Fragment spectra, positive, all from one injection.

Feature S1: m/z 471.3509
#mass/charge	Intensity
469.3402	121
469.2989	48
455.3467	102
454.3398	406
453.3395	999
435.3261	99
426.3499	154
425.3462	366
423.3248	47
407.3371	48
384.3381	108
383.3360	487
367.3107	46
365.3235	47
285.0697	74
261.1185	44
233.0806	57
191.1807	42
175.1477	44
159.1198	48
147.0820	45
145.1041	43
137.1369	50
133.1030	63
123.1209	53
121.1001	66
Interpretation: Ion C30H47O4+, likely [M+H]+ of C30H46O4; structure open. Confidence 0.82. RT 7.9 min.
Candidates for C30H46O4 [M+H]+, with the chance of each: CC1(C)CCC2(C)CCC3(C)C(=CC4OC(=O)CC5(C)C(C(C)(C)C(=O)O)CCC3(C)C45)C2C1 (10%) | enoxolone, CC1(C(=O)O)CCC2(C)CCC3(C)C(=CC(=O)C4C5(C)CCC(O)C(C)(C)C5CCC43C)C2C1 (4%) | not listed (86%)
Peak assignments: 121.1001 = C9H13+ | 147.0820 = C10H11O+ | 175.1477 = C13H19+ | 191.1807 = C14H23+ | 233.0806 = C13H13O4+ | 365.3235 = C27H41+ | 423.3248 = C29H43O2+ (CH4O2 lost) | 425.3462 = C29H45O2+ (CH2O2 lost) | 435.3261 = C30H43O2+ (2 H2O lost) | 453.3395 = C30H45O3+ (H2O lost)

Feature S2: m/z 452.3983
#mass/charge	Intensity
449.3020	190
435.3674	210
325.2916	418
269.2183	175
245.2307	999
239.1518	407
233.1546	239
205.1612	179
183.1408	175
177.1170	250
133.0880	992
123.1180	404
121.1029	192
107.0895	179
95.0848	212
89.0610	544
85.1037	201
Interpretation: Ion formula probably C24H54NO6+. A better scan would help confirm this. RT 7.9 min.

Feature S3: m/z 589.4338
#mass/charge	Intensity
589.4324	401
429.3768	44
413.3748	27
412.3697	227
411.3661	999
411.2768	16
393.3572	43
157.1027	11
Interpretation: Ion formula probably C30H62NaO9+. This ion alone may not settle the call. RT 8.0 min.

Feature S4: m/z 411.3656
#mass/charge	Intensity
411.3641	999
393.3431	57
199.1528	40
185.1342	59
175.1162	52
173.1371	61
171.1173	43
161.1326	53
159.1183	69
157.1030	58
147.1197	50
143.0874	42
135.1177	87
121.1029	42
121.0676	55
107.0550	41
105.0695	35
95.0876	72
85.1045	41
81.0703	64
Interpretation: Ion formula probably C29H47O+. A better scan would help confirm this. RT 8.0 min.

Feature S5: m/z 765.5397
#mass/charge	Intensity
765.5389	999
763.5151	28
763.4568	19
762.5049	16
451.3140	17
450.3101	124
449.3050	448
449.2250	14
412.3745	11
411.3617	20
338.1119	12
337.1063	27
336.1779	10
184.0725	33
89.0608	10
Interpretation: Ion formula probably C42H79NaO8P+. This ion alone may not settle the call. Confidence 0.80. RT 8.0 min.

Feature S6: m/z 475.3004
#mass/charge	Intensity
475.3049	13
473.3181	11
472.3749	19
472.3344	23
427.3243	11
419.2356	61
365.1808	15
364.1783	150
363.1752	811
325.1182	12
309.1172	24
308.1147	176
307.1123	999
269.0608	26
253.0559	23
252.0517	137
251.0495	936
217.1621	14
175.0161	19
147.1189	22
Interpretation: Ion C28H44O4P+, likely [M+H]+ of C28H43O4P; structure open. Class: Organic phosphoric acids and derivatives. Confidence 0.90. RT 8.1 min.
Candidates for C28H43O4P [M+H]+, with the chance of each: bis(2,4-ditert-butylphenyl) hydrogen phosphate, CC(C)(C)c1ccc(OP(=O)(O)Oc2ccc(C(C)(C)C)cc2C(C)(C)C)c(C(C)(C)C)c1 (30%) | bis(2,6-ditert-butylphenyl) hydrogen phosphate, CC(C)(C)c1cccc(C(C)(C)C)c1OP(=O)(O)Oc1c(C(C)(C)C)cccc1C(C)(C)C (7%) | CC(C)(C)CC(C)(C)c1ccc(OP(=O)(O)Oc2ccc(C(C)(C)CC(C)(C)C)cc2)cc1 (4%) | bis(3,5-ditert-butylphenyl) hydrogen phosphate, CC(C)(C)c1cc(OP(=O)(O)Oc2cc(C(C)(C)C)cc(C(C)(C)C)c2)cc(C(C)(C)C)c1 (3%) | not listed (56%)
Peak assignments: 307.1123 = C16H20O4P+ | 363.1752 = C20H28O4P+ | 419.2356 = C24H36O4P+ (C4H8 lost)

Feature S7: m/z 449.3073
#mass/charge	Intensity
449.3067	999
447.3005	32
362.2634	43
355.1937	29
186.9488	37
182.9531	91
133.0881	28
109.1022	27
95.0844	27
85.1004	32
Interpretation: Ion formula probably C28H42NaO3+. This ion alone may not settle the call. RT 8.1 min.

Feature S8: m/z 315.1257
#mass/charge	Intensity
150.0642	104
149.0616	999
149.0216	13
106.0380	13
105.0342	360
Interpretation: Ion formula probably C18H19O5+. Much of the strong signal is not assigned to this ion. RT 8.2 min.

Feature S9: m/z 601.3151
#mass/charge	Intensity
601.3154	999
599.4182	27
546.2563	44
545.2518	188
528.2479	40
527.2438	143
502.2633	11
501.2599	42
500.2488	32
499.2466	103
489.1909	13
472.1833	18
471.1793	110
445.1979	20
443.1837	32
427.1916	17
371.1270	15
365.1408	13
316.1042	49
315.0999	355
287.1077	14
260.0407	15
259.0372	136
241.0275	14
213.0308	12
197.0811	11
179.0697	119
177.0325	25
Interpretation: Ion C28H51NaO10P+, likely [M+Na]+ of C28H51O10P; structure open. A better scan would help confirm this. Confidence 0.76. RT 8.3 min.
Peak assignments: 471.1793 = C20H33NaO9P+ | 527.2438 = C24H41NaO9P+ (C4H10O lost) | 545.2518 = C24H43NaO10P+ (C4H8 lost) | 601.3154 = C28H51NaO10P+ (precursor)

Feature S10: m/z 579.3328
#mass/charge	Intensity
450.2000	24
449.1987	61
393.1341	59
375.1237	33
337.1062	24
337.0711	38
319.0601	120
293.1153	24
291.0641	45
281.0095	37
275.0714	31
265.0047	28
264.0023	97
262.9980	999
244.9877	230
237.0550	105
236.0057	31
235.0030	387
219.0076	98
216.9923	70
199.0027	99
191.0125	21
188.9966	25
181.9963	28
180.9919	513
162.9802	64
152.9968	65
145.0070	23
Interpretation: Ion formula probably C28H52O10P+. A better scan would help confirm this. RT 8.3 min.

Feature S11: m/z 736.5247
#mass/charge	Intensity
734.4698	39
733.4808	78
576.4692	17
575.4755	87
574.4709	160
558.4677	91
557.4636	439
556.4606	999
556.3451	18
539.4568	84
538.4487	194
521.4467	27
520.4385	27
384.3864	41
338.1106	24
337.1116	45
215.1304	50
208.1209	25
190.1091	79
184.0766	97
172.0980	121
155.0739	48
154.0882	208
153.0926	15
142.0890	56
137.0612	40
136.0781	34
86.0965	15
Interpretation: Ion C38H74NO12+, likely [M+H]+ of C38H73NO12; structure open. Confidence 0.80. RT 8.3 min.
Candidates for C38H73NO12 [M+H]+, with the chance of each: CCCCCCCCCCCCCCCCCCCCCCC(O)C(=O)NC(COC1OC(CO)C(O)C(O)C1O)C(O)C(O)CCCC(=O)O (in silico) (13%) | not listed (87%)
Peak assignments: 172.0980 = C8H14NO3+ | 184.0766 = C12H10NO+ | 190.1091 = C8H16NO4+ | 337.1116 = C13H21O10+ | 384.3864 = C24H50NO2+ | 538.4487 = C32H60NO5+ | 556.4606 = C32H62NO6+ | 574.4709 = C32H64NO7+

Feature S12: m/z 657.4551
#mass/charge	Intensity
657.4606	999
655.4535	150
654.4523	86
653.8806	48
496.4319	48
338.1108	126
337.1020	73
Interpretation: Ion formula probably C34H66NaO10+. A better scan would help confirm this. RT 8.3 min.

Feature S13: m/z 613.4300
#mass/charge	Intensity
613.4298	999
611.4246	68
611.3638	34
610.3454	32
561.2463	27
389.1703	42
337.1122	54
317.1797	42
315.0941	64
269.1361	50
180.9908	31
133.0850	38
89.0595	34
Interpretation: Ion formula probably C32H62NaO9+. This ion alone may not settle the call. RT 8.3 min.

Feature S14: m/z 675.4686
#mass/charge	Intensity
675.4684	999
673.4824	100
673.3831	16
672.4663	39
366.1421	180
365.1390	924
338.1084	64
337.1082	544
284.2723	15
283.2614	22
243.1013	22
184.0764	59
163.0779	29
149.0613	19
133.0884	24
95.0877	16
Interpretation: Ion formula probably C34H68NaO11+. This ion alone may not settle the call. RT 8.3 min.

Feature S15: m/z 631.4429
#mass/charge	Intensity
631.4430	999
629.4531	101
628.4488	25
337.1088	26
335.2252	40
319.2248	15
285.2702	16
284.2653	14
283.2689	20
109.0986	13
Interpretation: Ion formula probably C32H64NaO10+. This ion alone may not settle the call. RT 8.4 min.

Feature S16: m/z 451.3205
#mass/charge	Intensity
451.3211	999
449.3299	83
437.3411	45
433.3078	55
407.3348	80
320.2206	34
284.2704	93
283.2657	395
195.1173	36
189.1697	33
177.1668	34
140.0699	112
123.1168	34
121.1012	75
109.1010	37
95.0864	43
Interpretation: Ion formula probably C30H43O3+. A better scan would help confirm this. Confidence 0.72. RT 8.4 min.
Peak assignments: 95.0864 = C7H11+ | 109.1010 = C8H13+ | 121.1012 = C9H13+ | 123.1168 = C9H15+ | 195.1173 = C15H15+ | 283.2657 = C18H35O2+ | 407.3348 = C29H43O+ (CO2 lost) | 433.3078 = C30H41O2+ (H2O lost) | 451.3211 = C30H43O3+ (precursor)

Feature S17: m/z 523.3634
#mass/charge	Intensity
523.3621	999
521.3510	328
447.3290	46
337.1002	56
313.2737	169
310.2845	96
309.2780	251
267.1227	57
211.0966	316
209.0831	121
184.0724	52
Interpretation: Ion formula C28H52NaO7+; adduct and structure open. Class: Glycerolipids. A better scan would help confirm this. Confidence 0.95. RT 8.6 min.
Peak assignments: 209.0831 = C11H13O4+ | 211.0966 = C11H15O4+ | 313.2737 = C19H37O3+ | 447.3290 = C24H47O7+ (C4H5Na lost) | 523.3621 = C28H52NaO7+ (precursor)

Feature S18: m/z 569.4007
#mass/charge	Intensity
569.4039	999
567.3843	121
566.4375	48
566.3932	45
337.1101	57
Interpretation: Ion formula C30H58NaO8+; adduct and structure open. This ion alone may not settle the call. RT 8.6 min.

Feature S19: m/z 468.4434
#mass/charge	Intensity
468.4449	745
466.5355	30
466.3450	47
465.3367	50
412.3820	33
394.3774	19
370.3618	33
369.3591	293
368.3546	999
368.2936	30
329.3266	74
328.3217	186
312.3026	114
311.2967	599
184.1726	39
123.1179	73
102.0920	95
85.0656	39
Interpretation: [M+H]+ of C29H57NO3; a weak lead is CCCCCCCCCCCCCCCCCC(=O)OCCN1C(C)(C)CC(O)CC1(C)C or something close to it. Confidence 0.68. RT 8.7 min.
Candidates for C29H57NO3 [M+H]+, with the chance of each: CCCCCCCCCCCCCCCCCC(=O)OCCN1C(C)(C)CC(O)CC1(C)C (68%) | not listed (32%)
Peak assignments: 102.0920 = C5H12NO+ | 123.1179 = C9H15+ | 311.2967 = C20H39O2+ | 328.3217 = C20H42NO2+ | 368.3546 = C23H46NO2+ | 468.4449 = C29H58NO3+ (precursor)

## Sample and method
Sample origin: Homo sapiens
Mass spectrometer: maXis
Preparation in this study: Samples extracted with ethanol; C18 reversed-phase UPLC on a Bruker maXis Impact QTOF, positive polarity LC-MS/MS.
Material: feces
Method: C18 RP-UPLC maXis Impact positive mode
Clinical group: healthy late preterm infant
